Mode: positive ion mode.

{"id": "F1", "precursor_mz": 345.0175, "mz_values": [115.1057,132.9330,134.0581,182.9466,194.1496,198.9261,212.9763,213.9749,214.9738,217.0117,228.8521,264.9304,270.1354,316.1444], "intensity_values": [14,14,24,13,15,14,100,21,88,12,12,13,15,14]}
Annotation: [M+H]+ of C11H13BrN4O4; best candidate, uncertain: Nc1ncnc2c1c(Br)cn2C1OC(CO)C(O)C1O. Some main peaks are unassigned, so the spectrum may be mixed. Elutes at 1.2 min.

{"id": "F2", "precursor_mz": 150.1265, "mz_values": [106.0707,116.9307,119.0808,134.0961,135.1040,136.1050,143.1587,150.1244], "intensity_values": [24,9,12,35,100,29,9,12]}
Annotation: Ion formula probably C10H16N+. This scan alone may not settle the call. Elutes at 1.6 min.
Peak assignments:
134.0961 = C9H12N+ (CH4 lost)

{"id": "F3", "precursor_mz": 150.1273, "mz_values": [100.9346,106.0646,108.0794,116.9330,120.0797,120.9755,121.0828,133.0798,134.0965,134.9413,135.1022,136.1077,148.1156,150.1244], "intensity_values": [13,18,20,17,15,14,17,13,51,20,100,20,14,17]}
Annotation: Ion formula probably C10H16N+. This scan alone may not settle the call. Elutes at 2.3 min.
Peak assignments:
134.0965 = C9H12N+ (CH4 lost)
120.0797 = C8H10N+ (C2H6 lost)
108.0794 = C7H10N+ (C3H6 lost)
106.0646 = C7H8N+ (C3H8 lost)

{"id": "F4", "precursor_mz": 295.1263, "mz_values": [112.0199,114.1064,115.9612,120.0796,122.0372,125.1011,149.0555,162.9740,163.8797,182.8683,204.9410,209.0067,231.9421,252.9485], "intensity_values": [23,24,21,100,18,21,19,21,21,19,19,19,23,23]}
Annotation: Ion formula probably C14H19N2O5+. This scan alone may not settle the call. Some main peaks are unassigned, so the spectrum may be mixed. Elutes at 2.6 min.

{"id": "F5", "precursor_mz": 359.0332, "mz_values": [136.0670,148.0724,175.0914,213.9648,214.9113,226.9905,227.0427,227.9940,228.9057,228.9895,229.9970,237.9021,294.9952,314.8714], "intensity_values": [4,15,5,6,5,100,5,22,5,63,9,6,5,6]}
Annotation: Ion formula probably C12H16BrN4O4+. This scan alone may not settle the call. Elutes at 2.6 min.
Structure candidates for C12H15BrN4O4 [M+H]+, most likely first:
25% CNc1ncnc2c1c(Br)cn2C1OC(CO)C(O)C1O
75% something else

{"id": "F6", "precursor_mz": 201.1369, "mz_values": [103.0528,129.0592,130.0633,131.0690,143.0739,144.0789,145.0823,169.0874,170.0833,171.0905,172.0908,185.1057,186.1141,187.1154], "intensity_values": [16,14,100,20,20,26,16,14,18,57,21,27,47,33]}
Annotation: Ion formula probably C13H17N2+. Elutes at 2.9 min.
Peak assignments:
185.1057 = C12H13N2+ (CH4 lost)
171.0905 = C11H11N2+ (C2H6 lost)
144.0789 = C10H10N+ (C3H7N lost)
130.0633 = C9H8N+ (C4H9N lost)
103.0528 = C8H7+ (C5H10N2 lost)

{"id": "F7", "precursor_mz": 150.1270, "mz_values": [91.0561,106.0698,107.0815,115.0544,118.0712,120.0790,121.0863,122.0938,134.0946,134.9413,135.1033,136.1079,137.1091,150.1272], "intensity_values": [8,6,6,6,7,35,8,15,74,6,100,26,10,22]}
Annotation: Ion formula probably C10H16N+. This scan alone may not settle the call. Elutes at 2.9 min.
Peak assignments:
150.1272 = C10H16N+ precursor
134.0946 = C9H12N+ (CH4 lost)
120.0790 = C8H10N+ (C2H6 lost)

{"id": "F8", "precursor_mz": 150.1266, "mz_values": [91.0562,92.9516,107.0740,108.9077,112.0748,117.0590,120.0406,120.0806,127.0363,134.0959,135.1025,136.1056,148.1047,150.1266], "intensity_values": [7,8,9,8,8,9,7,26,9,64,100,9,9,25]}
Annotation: Ion formula probably C10H16N+. This scan alone may not settle the call. Elutes at 3.7 min.
Peak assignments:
150.1266 = C10H16N+ precursor
134.0959 = C9H12N+ (CH4 lost)
120.0806 = C8H10N+ (C2H6 lost)

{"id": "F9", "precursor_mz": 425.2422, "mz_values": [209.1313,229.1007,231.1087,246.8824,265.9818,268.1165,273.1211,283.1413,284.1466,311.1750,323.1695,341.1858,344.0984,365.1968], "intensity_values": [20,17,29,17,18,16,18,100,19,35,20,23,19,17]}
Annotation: C25H33N2O4+; most likely C25H32N2O4 as [M+H]+. No structure assigned. This scan alone may not settle the call. Elutes at 4.4 min.
Peak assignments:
283.1413 = C17H19N2O2+
273.1211 = C15H17N2O3+
229.1007 = C18H13+
209.1313 = C16H17+

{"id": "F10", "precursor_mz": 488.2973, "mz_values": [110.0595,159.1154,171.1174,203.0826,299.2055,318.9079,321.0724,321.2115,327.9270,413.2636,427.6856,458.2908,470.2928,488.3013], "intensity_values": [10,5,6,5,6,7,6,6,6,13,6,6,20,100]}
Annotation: Ion formula probably C26H43NNaO6+. This scan alone may not settle the call. Elutes at 4.7 min.
Peak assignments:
488.3013 = C26H43NNaO6+ precursor
458.2908 = C25H41NNaO5+ (CH2O lost)
413.2636 = C24H38NaO4+ (C2H5NO2 lost)
171.1174 = C13H15+
110.0595 = C6H8NO+

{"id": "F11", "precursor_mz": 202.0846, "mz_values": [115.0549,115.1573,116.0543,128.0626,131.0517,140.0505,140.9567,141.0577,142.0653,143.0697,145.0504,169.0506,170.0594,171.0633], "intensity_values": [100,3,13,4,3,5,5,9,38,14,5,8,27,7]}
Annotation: C12H12NO2+; most likely C12H11NO2 as [M+H]+. No structure assigned. Elutes at 4.9 min.
Peak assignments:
170.0594 = C11H8NO+ (CH4O lost)
142.0653 = C10H8N+ (C2H4O2 lost)
140.0505 = C10H6N+ (C2H6O2 lost)
115.0549 = C9H7+ (C3H5NO2 lost)

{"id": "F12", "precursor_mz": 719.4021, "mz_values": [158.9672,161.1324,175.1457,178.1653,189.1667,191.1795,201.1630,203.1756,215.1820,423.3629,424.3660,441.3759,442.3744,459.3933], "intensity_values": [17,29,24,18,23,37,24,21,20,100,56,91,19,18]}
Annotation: Ion formula probably C36H63O12S+. Elutes at 5.0 min.
Peak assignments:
459.3933 = C34H51+
215.1820 = C13H27S+
201.1630 = C15H21+
191.1795 = C14H23+
189.1667 = C11H25S+
175.1457 = C13H19+
161.1324 = C12H17+
Structure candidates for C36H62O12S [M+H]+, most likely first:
20% CC(C)(O)C1CCC2(CO)C(O)CC3(C)C(CCC4C5(C)CCC(OC6OC(CO)C(O)C(O)C6OS(=O)(=O)O)C(C)(C)C5CCC43C)C12
12% CC(C)=CCCC(C)(O)C1CCC2(C)C1C(O)CC1C3(C)CCC(OC4OC(COS(=O)(=O)O)C(O)C(O)C4O)C(C)(C)C3C(O)CC12C
6% CC(C)=CCCC(C)(O)C1CCC2(C)C1C(OS(=O)(=O)O)CC1C3(C)CCC(OC4OC(CO)C(O)C(O)C4O)C(C)(C)C3C(O)CC12C
62% something else

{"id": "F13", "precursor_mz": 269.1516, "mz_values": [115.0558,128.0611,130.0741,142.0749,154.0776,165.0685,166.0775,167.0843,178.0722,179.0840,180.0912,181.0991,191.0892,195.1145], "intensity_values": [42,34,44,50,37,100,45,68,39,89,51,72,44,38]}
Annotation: Ion formula probably C18H21O2+. Elutes at 5.4 min.
Peak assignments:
195.1145 = C15H15+ (C3H6O2 lost)
181.0991 = C14H13+ (C4H8O2 lost)
179.0840 = C14H11+ (C4H10O2 lost)
167.0843 = C13H11+
165.0685 = C13H9+
115.0558 = C9H7+

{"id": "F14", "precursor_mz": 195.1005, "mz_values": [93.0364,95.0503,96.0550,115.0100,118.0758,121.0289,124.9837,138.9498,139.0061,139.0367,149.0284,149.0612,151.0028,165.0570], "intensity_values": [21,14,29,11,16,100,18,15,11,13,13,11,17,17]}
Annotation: C11H15O3+; most likely C11H14O3 as [M+H]+. No structure assigned. This scan alone may not settle the call. Elutes at 5.6 min.
Peak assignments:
149.0612 = C9H9O2+ (C2H6O lost)
139.0367 = C7H7O3+ (C4H8 lost)
121.0289 = C7H5O2+ (C4H10O lost)
95.0503 = C6H7O+
Structure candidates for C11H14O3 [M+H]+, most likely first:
26% Isobutyl salicylate, CC(C)COC(=O)c1ccccc1O
6% Butyl salicylate, CCCCOC(=O)c1ccccc1O
68% something else

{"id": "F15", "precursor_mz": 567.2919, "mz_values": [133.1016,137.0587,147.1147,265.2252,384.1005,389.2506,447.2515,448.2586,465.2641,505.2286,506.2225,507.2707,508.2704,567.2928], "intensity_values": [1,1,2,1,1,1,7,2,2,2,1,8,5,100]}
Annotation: Ion formula probably C31H44NaO8+. Elutes at 5.7 min.
Peak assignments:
567.2928 = C31H44NaO8+ precursor
507.2707 = C29H40NaO6+ (C2H4O2 lost)
133.1016 = C10H13+
Structure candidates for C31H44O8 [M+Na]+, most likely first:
13% C=C(C)C1CC(OC(C)=O)C2(C)C3=CCC(C4COC(=O)C4)C3(C)CCC2C1(C)C(CC(=O)OC)OC(C)=O
5% CC(=O)OC1CC2C(C3(C)C=CC(=O)O3)CCC2(C)C2(C)CCC3C(C)(C)OC(=O)CC(OC(C)=O)C3(C)C12
82% something else

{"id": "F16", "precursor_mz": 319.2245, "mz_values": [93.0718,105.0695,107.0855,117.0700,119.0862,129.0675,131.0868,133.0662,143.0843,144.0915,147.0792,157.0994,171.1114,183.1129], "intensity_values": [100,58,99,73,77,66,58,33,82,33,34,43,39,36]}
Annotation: C20H31O3+; most likely C20H30O3 as [M+H]+. No structure assigned. Elutes at 5.8 min.

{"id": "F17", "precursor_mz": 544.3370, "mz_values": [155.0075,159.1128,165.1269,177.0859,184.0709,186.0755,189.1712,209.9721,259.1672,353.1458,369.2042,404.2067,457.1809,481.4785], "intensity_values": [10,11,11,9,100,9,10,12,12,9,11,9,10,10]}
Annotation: Ion formula probably C28H51NO7P+. This scan alone may not settle the call. Elutes at 5.9 min.
Peak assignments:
369.2042 = C16H34O7P+
259.1672 = C17H23O2+
184.0709 = C5H15NO4P+
165.1269 = C11H17O+

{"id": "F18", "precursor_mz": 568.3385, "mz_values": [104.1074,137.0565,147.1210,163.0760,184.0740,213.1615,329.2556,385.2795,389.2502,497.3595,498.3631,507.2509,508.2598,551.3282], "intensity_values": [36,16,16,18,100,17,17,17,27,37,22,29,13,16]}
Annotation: Tentatively the lipid LPC 22:6 (C30H50NO7P, [M+H]+). This scan alone may not settle the call. Elutes at 5.9 min.
Peak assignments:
213.1615 = C16H21+
163.0760 = C10H11O2+
104.1074 = C5H14NO+

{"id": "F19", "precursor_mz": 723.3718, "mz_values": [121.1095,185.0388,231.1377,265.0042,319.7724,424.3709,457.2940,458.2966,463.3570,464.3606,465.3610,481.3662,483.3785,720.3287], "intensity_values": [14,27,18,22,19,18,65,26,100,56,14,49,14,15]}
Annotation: Ion formula probably C36H60NaO11S+. This scan alone may not settle the call. Elutes at 6.0 min.
Peak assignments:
231.1377 = C15H19O2+

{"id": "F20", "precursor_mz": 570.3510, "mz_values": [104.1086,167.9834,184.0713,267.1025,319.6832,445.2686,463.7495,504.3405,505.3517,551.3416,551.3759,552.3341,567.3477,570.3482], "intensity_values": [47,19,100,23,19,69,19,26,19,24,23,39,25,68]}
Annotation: Tentatively the lipid LPC 22:5 (C30H52NO7P, [M+H]+). This scan alone may not settle the call. Elutes at 6.2 min.
Peak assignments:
570.3482 = C30H53NO7P+ precursor
504.3405 = C26H51NO6P+ (C4H2O lost)
445.2686 = C23H42O6P+
267.1025 = C17H15O3+
184.0713 = C5H15NO4P+
104.1086 = C5H14NO+

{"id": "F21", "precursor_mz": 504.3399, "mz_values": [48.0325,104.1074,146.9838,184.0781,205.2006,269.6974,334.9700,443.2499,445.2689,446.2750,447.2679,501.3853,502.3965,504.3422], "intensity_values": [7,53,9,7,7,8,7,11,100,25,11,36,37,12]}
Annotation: Tentatively the lipid LPC O-16:0 (C24H52NO6P, [M+Na]+). Elutes at 6.2 min.
Peak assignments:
504.3422 = C24H52NNaO6P+ precursor
445.2689 = C21H43NaO6P+ (C3H9N lost)
146.9838 = C4H4O4P+
104.1074 = C5H14NO+

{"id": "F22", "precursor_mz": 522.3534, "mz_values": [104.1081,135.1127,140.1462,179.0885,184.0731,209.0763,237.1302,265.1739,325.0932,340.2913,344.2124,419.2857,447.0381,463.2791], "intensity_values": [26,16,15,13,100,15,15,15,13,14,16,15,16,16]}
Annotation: Ion formula probably C26H53NO7P+. Elutes at 6.2 min.
Peak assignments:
463.2791 = C23H44O7P+ (C3H9N lost)
104.1081 = C5H14NO+

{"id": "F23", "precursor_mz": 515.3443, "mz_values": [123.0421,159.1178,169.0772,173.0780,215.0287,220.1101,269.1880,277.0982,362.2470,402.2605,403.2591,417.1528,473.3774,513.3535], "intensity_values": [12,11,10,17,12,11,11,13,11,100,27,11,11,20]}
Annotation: Ion formula probably C28H48N2NaO5+. This scan alone may not settle the call. Elutes at 6.7 min.
Peak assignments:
362.2470 = C25H32NO+
215.0287 = C10H8NaO4+
173.0780 = C6H14NaO4+
169.0772 = C11H9N2+
159.1178 = C12H15+
Structure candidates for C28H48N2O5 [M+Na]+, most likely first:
30% Kanamienamide, CCC(=CC(=O)N(C)C=CCCCC1CCC(C)CC(C)C(=O)N(C)C(CC(C)C)C(=O)O1)OC
70% something else

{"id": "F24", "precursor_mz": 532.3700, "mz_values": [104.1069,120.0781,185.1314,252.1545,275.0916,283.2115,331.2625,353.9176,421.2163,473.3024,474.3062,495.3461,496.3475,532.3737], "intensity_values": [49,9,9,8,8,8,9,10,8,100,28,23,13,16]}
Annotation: Tentatively the lipid LPC O-18:0 (C26H56NO6P, [M+Na]+). Elutes at 6.8 min.
Peak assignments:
532.3737 = C26H56NNaO6P+ precursor
473.3024 = C23H47NaO6P+ (C3H9N lost)
104.1069 = C5H14NO+

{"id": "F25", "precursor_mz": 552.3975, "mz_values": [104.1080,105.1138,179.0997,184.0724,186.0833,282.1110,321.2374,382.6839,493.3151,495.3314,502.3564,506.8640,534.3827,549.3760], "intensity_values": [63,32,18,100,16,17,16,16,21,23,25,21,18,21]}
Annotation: Ion formula probably C28H59NO7P+. This scan alone may not settle the call. Elutes at 6.8 min.

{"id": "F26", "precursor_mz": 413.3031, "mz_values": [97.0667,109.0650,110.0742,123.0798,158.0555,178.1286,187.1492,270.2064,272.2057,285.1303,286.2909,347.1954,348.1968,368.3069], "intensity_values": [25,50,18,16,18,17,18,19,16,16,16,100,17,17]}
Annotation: Ion formula probably C27H41O3+. This scan alone may not settle the call. Some main peaks are unassigned, so the spectrum may be mixed. Elutes at 7.3 min.

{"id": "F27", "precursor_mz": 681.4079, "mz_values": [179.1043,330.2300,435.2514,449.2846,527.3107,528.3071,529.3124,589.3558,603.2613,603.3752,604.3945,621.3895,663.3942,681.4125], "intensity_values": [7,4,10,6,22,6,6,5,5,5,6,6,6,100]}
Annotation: Ion formula probably C42H58NaO6+. The call may need more than this one scan. Elutes at 7.8 min.
Peak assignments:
681.4125 = C42H58NaO6+ precursor
663.3942 = C42H56NaO5+ (H2O lost)
621.3895 = C40H54NaO4+ (C2H4O2 lost)
589.3558 = C37H49O6+ (C5H9Na lost)
Structure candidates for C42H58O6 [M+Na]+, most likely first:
33% Fucoxanthin, CC(=O)OC1CC(C)(C)C(=C=CC(C)=CC=CC(C)=CC=CC=C(C)C=CC=C(C)C(=O)CC23OC2(C)CC(O)CC3(C)C)C(C)(O)C1
67% something else

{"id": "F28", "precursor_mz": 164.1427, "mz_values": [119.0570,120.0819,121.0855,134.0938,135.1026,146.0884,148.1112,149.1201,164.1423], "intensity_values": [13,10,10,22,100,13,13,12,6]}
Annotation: Ion formula probably C11H18N+. This scan alone may not settle the call. Elutes at 7.9 min.
Peak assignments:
164.1423 = C11H18N+ precursor
148.1112 = C10H14N+ (CH4 lost)
120.0819 = C8H10N+ (C3H8 lost)

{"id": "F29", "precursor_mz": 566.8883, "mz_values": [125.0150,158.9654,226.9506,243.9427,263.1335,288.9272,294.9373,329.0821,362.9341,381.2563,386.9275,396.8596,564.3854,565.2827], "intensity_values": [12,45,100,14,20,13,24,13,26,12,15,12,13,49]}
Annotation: Likely salt cluster ion: C8O8F12Na5+. This scan alone may not settle the call. Elutes at 8.5 min.

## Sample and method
Source given for the study: Scleractinia
Instrument: maXis
Preparation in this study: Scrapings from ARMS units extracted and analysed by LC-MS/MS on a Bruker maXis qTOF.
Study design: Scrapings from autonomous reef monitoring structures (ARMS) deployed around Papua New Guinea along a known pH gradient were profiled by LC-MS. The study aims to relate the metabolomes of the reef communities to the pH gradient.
Method: maXis qTOF LC-MS
Setting: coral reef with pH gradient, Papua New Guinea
Material: ARMS unit scrapings
Title: Papua New Guinea pH gradient ARMS
Accession: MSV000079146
